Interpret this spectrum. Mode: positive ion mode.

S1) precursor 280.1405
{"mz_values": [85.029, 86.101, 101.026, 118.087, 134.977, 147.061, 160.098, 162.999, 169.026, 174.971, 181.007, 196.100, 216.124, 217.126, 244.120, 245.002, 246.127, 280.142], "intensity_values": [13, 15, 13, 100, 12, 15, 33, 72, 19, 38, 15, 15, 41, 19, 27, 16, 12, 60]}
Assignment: Best ion formula, uncertain: C11H22NO7+. This spectrum alone may not be enough to confirm it. Eluted at 0.5 min.

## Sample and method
Organism: Mus musculus
MS platform: maXis 4G
Dose: 10x dilution
Setting: germ-free
Extract: methanol
Material: peripheral blood plasma
Title: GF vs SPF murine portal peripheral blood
